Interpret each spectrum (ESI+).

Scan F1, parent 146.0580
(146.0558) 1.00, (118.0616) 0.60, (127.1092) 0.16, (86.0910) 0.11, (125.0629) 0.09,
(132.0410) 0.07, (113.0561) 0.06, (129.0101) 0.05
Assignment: Ion C7H9NNaO+, likely [M+Na]+ of C7H9NO; structure open. This scan alone may not settle the call. It comes off at 1.3 min.
Annotated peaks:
  118.0616: C6H9NNa+ (loss of CO)
  132.0410: C6H7NNaO+ (loss of CH2)
  146.0558: C7H9NNaO+ precursor
Candidates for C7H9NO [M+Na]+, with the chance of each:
  0.28 2-Acetyl-1-methylpyrrole, CC(=O)c1cccn1C
  0.07 4-(Methylamino)phenol, CNc1ccc(O)cc1
  0.65 not listed

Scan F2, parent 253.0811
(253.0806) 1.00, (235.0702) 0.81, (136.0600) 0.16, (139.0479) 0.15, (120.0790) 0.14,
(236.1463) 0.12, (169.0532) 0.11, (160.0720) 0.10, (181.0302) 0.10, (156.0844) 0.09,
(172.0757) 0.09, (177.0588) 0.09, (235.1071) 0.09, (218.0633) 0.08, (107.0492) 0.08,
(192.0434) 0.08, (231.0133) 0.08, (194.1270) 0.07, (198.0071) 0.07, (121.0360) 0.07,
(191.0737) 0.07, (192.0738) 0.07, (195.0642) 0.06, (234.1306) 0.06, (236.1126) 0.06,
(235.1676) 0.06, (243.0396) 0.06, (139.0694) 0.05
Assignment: Neutral losses: H2O to 235.0702. Formula candidates: C11H13N2O5+ (score 0.90, explains 53%). Top candidate: [M+H]+ of C11H12N2O5. Assuming C11H13N2O5+: main product ions: 235.0702 C11H11N2O4+, 195.0642 C10H11O4+, 139.0479 C6H7N2O2+, 120.0790 C8H10N+, 107.0492 C7H7O+. It comes off at 0.4 min.

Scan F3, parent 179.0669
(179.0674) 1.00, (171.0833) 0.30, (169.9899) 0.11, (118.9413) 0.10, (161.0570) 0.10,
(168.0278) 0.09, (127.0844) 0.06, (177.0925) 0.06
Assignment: Tentative composition C8H12NaO3+. This ion alone may not settle the call. It comes off at 1.6 min.

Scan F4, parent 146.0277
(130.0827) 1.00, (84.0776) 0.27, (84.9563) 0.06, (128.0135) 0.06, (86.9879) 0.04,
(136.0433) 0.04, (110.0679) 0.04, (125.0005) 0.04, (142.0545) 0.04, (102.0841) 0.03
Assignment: Reads as inorganic or metal-containing ion. This scan alone may not settle the call. It comes off at 0.2 min.

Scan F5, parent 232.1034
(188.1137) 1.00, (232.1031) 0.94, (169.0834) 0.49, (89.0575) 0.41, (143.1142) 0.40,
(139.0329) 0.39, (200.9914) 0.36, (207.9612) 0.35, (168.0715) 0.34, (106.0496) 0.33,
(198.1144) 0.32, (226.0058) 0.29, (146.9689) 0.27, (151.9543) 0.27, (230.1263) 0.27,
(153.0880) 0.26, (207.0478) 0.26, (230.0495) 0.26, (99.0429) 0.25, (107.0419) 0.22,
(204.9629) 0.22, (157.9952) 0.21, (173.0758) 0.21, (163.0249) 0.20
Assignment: Neutral losses: H2S to 198.1144, CO2 to 188.1137. It comes off at 1.0 min.

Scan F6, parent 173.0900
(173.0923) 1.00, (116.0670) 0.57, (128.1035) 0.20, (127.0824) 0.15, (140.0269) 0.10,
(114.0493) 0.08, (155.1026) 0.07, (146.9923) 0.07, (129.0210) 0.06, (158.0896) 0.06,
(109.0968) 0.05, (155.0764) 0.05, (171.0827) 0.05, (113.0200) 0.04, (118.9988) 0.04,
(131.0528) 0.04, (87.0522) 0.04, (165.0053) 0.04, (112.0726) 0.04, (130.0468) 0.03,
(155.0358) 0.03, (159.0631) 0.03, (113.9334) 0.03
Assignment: Tentative composition C7H13N2O3+. This scan alone may not settle the call. It comes off at 0.3 min.

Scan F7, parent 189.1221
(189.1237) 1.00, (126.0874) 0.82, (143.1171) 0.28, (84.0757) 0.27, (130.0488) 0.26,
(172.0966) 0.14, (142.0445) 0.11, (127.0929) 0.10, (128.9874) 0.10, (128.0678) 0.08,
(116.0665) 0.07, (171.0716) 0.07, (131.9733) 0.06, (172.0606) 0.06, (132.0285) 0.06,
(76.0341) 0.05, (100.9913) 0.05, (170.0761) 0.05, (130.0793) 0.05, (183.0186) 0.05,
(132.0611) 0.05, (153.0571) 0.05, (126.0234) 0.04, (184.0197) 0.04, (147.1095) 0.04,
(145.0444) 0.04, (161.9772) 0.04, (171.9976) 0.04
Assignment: Ion C8H17N2O3+, likely [M+H]+ of C8H16N2O3; structure open. It comes off at 0.3 min.

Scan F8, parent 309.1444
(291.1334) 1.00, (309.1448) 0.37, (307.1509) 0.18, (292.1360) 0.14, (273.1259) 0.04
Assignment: Ion C15H21N2O5+, likely [M+H]+ of C15H20N2O5; structure open. It comes off at 2.8 min.
Annotated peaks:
  291.1334: C15H19N2O4+ (loss of H2O)
  309.1448: C15H21N2O5+ precursor

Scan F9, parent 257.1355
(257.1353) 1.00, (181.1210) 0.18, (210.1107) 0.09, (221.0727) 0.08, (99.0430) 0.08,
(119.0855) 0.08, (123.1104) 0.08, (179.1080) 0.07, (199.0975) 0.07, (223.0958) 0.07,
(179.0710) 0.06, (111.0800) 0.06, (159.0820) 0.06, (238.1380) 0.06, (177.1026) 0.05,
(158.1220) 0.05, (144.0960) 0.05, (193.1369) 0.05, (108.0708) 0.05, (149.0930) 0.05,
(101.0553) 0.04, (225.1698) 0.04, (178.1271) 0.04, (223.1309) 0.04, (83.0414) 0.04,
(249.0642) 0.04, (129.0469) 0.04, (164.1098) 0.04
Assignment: Small ions: 119.0855 C9H11+. It comes off at 2.5 min.

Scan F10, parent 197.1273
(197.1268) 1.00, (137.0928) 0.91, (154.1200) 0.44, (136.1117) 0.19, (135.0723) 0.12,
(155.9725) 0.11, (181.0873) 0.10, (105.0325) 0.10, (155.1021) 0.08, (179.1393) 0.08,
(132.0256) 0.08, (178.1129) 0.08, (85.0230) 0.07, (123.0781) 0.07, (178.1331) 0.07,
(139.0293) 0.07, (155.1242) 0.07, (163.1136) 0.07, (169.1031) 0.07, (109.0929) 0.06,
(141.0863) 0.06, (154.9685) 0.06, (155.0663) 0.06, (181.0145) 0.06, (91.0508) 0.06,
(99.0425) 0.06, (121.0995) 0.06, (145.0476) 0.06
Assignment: Tentative composition C10H17N2O2+. This ion alone may not settle the call. Much of the strong signal is not assigned to this ion. It comes off at 2.5 min.

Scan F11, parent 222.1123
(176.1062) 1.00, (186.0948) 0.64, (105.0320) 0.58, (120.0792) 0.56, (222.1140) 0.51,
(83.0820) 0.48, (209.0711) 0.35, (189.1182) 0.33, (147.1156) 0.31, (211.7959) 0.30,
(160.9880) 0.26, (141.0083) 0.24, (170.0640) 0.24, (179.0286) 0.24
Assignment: Ion C12H16NO3+, likely [M+H]+ of C12H15NO3; structure open. It comes off at 1.0 min.

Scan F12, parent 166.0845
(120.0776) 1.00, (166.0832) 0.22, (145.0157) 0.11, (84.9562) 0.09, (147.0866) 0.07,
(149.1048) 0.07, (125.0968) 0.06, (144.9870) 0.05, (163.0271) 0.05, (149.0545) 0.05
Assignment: Neutral losses: CH2O2 to 120.0776. It comes off at 1.8 min.

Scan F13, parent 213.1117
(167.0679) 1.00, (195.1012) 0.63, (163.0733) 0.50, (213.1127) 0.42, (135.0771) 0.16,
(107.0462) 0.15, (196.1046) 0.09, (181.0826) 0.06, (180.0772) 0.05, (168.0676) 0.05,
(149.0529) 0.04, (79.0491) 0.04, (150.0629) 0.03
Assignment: Tentatively 4-(3-hydroxypropyl)-2,6-dimethoxyphenol, COc1cc(CCCO)cc(OC)c1O (C11H16O4, [M+H]+). Class: Phenols. This scan alone may not settle the call. It comes off at 2.2 min.
Annotated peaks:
  163.0733: C10H11O2+ (loss of CH6O2)
  167.0679: C9H11O3+ (loss of C2H6O)
  195.1012: C11H15O3+ (loss of H2O)
  213.1127: C11H17O4+ precursor
Candidates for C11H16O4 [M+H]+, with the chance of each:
  0.53 4-(3-hydroxypropyl)-2,6-dimethoxyphenol, COc1cc(CCCO)cc(OC)c1O
  0.47 not listed

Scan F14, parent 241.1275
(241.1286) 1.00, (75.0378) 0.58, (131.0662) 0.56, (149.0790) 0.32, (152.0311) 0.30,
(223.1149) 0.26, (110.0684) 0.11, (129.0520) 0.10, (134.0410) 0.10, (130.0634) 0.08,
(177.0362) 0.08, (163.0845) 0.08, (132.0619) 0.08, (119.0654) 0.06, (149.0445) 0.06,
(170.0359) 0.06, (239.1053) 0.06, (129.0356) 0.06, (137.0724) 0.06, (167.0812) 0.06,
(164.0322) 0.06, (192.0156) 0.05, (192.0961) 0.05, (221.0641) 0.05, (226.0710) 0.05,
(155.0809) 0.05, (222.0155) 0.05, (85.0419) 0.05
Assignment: Tentative composition C9H21O7+. It comes off at 0.3 min.

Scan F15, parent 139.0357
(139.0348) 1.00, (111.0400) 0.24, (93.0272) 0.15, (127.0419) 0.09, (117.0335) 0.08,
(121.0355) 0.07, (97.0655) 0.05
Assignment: Composition C5H8NaO3+; not identified further. This scan alone may not settle the call. It comes off at 1.4 min.

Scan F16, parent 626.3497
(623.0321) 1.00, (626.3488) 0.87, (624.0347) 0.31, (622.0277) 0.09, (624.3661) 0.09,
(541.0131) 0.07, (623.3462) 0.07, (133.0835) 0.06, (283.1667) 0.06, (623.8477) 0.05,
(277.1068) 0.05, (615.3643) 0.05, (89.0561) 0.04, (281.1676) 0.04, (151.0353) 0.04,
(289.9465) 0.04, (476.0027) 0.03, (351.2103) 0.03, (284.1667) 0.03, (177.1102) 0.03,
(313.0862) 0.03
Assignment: Tentative composition C32H52NO11+. This scan alone may not settle the call. Much of the strong signal is not assigned to this ion. It comes off at 3.0 min.

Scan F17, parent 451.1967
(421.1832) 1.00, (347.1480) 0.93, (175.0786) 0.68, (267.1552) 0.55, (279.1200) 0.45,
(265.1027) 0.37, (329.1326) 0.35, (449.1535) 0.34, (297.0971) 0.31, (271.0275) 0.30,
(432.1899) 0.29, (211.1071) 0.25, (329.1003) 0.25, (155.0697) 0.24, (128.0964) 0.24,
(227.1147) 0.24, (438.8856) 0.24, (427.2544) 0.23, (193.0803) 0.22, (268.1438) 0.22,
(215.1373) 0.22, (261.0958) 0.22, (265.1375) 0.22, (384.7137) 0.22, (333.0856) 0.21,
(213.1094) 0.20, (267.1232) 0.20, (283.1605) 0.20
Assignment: Neutral losses: CH2O to 421.1832. It comes off at 2.4 min.

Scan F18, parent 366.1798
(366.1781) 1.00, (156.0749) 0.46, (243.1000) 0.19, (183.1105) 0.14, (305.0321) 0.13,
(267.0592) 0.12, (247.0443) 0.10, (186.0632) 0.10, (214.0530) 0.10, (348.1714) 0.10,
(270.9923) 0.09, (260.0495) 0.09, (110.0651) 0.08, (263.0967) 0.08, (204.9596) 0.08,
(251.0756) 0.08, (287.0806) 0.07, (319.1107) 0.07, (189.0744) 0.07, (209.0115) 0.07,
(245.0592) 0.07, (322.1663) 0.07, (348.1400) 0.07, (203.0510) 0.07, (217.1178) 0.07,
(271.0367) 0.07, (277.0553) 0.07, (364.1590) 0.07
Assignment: Tentative composition C16H24N5O5+. This scan alone may not settle the call. It comes off at 0.5 min.

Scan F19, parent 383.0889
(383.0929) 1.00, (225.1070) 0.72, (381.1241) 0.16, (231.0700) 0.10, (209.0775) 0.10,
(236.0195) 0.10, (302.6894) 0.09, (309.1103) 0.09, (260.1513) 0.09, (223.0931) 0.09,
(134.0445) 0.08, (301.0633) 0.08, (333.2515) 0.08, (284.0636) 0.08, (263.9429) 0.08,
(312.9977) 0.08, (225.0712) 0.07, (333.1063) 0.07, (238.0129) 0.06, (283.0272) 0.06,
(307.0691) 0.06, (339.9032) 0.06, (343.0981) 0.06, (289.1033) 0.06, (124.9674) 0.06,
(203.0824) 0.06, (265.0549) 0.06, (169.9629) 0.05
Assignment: Formula candidates: C16H19N2O7S+ (score 0.08, explains 62%). It comes off at 1.8 min.

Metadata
Organism: Homo sapiens
Mass spectrometer: maXis
Study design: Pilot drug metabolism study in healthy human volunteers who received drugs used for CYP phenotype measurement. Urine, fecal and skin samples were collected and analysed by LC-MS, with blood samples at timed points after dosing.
Material: skin
Clinical group: healthy
Dataset: DrugMetabolism
